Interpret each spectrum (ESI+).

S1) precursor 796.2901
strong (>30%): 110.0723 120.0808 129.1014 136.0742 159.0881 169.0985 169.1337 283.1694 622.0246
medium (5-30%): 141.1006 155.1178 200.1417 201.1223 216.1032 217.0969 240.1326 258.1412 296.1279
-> Fragments with one fitting formula: 169.1337 C9H17N2O+, 120.0808 C8H10N+. Possible markers: 120.0808 (phenylalanine immonium). RT = 6.9 min

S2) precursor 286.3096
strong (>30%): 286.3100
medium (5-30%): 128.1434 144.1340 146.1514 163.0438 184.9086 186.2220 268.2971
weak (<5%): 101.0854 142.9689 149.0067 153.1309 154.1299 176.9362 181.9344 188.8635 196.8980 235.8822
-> Composition C18H40NO+; not identified further. RT = 7.7 min

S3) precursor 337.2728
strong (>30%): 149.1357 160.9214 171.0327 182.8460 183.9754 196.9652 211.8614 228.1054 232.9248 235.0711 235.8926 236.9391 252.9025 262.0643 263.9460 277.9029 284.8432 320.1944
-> Best ion formula, uncertain: C21H37O3+. Some main peaks are unassigned, so the spectrum may be mixed. RT = 8.4 min

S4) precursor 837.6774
strong (>30%): 184.0730 654.6165 655.6187 778.6080 [C44H86NNaO6P+] 779.6081 837.6760
medium (5-30%): 146.9830 [C4H4O4P+] 577.5115 633.3750 652.5325 652.5974 655.5435 [C39H76O5P+] 656.5834 656.6343 698.6396 776.5161 777.5908 835.6721
-> Best ion formula, uncertain: C47H95N2NaO6P+. RT = 13.0 min

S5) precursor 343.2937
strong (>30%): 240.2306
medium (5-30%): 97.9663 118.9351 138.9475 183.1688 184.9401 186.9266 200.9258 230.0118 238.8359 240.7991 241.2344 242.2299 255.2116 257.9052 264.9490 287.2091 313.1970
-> Best ion formula, uncertain: C19H39N2O3+. Some main peaks are unassigned, so the spectrum may be mixed. RT = 6.9 min

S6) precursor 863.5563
strong (>30%): 603.5361 [C39H71O4+] 604.5355
medium (5-30%): 95.0843 [C7H11+] 97.1113 163.1510 184.0762 191.0003 243.0250 [C6H12O8P+] 270.0792 297.0086 337.0009 413.3145 [C24H46O3P+] 601.5105 605.5503 [C39H73O4+] 628.5305 780.1836 786.5726 808.5901
-> A weak lead: PI 36:2, C45H83O13P, [M+H]+. A better scan would help confirm this. RT = 12.1 min

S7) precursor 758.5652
strong (>30%): 184.0731 [C5H15NO4P+]
medium (5-30%): 185.0783 756.5549 758.5546 758.5681 [precursor]
weak (<5%): 124.0793 124.9966 127.9129 146.0939 186.0809 390.2386 502.3192 511.2605 615.5602 623.1387 630.1483 667.5056 697.4828
-> Likely the lipid PC 34:2 (C42H80NO8P, [M+H]+). RT = 12.5 min

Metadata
Organism: Mus musculus
MS platform: maXis
Preparation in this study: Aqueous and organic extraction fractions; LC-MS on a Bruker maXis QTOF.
This injection: extract: aqueous
Study: Mouse dataset
Tags: Mouse
Repository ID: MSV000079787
